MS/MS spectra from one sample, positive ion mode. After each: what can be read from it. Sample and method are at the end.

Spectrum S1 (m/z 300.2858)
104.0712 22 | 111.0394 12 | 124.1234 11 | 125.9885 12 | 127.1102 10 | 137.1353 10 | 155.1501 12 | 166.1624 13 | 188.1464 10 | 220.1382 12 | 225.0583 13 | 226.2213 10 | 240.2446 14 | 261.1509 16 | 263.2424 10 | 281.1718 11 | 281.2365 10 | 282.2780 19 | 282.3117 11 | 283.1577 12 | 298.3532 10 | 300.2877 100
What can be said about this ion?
Best ion formula, uncertain: C18H38NO2+. This scan alone may not settle the call. It comes off at 5.6 min.

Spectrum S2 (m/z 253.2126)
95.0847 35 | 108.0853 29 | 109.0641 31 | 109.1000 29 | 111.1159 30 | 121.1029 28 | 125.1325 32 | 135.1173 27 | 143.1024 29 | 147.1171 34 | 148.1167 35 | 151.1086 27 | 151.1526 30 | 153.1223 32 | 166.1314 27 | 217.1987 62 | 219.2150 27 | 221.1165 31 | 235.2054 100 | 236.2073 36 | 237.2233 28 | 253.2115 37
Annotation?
Best ion formula, uncertain: C16H29O2+. This scan alone may not settle the call. Much of the strong signal is not assigned to this ion. It comes off at 5.9 min.

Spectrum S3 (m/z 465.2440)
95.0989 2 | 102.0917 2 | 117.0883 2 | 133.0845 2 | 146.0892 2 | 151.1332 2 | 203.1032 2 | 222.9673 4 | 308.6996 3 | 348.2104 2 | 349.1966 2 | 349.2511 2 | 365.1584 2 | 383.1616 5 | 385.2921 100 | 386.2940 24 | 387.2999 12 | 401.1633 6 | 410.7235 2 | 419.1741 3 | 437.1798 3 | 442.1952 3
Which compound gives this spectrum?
Tentatively CCCCCCCCCCCCOCCOCCOCCOCCOS(=O)(=O)O or a related isomer (C20H42O8S, [M+Na]+). Estimated probability 0.62. It comes off at 5.9 min.
Possible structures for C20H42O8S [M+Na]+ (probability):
  CCCCCCCCCCCCOCCOCCOCCOCCOS(=O)(=O)O 62%
  not listed 38%
Peak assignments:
  385.2921 = C20H42NaO5+ (SO3 lost)

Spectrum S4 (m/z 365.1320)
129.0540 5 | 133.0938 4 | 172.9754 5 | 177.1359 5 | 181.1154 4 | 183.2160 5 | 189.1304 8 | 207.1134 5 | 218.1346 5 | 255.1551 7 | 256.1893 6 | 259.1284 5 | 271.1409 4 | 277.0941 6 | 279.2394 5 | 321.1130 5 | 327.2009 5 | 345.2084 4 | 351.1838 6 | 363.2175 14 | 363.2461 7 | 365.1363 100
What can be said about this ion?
Best ion formula, uncertain: C20H22NaO5+. Another ion of the same compound would help confirm this. It comes off at 6.1 min.

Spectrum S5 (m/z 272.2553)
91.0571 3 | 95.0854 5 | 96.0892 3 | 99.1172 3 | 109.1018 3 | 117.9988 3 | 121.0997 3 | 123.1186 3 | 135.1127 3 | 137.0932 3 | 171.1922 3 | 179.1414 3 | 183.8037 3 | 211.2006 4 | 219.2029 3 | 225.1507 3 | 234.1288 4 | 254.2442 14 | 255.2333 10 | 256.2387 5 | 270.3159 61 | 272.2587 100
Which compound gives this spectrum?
Best ion formula, uncertain: C16H34NO2+. This scan alone may not settle the call. It comes off at 6.2 min.

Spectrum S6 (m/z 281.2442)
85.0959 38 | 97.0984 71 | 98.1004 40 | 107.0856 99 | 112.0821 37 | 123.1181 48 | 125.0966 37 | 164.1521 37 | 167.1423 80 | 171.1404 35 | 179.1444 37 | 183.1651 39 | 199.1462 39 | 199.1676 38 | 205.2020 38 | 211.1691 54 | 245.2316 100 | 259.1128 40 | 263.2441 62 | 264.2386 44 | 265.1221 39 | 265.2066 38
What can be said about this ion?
Best ion formula, uncertain: C18H33O2+. This scan alone may not settle the call. Much of the strong signal is not assigned to this ion. It comes off at 6.3 min.

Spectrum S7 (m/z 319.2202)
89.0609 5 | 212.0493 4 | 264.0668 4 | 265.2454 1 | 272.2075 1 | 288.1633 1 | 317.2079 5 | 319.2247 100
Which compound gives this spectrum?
Best ion formula, uncertain: C18H32NaO3+. Another ion of the same compound would help confirm this. It comes off at 6.6 min.

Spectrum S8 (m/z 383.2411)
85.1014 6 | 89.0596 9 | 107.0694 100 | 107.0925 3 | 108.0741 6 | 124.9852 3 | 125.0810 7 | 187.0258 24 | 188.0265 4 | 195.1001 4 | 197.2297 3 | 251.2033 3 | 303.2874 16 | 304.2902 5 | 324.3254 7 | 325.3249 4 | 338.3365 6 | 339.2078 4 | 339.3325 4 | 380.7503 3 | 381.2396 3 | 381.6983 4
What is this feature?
Ion C18H39O6S+, likely [M+H]+ of C18H38O6S; structure open. This scan alone may not settle the call. Estimated probability 0.73. It comes off at 6.6 min.
Possible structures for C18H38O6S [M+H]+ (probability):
  2-(2-tetradecoxyethoxy)ethyl hydrogen sulfate, CCCCCCCCCCCCCCOCCOCCOS(=O)(=O)O 46%
  not listed 54%
Peak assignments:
  85.1014 = C6H13+
  89.0596 = C4H9O2+
  107.0694 = C4H11O3+
  187.0258 = C4H11O6S+ (C14H28 lost)
  303.2874 = C18H39O3+ (SO3 lost)

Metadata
Sample origin: Homo sapiens
Mass spectrometer: maXis
Study design: Molecular traces left on hands and phones were sampled from volunteers, repeated 4 months after a first collection. The study asks how stable personal skin and lifestyle chemistry is on hands and phones over time.
Extract: ethanol-water (1:1)
Method: maXis Impact, ESI positive
Time: 4 months after first collection (Time2)
Material: hand skin swab
Study: Trace detection 10 volunteers 4 months later Time2
Accession: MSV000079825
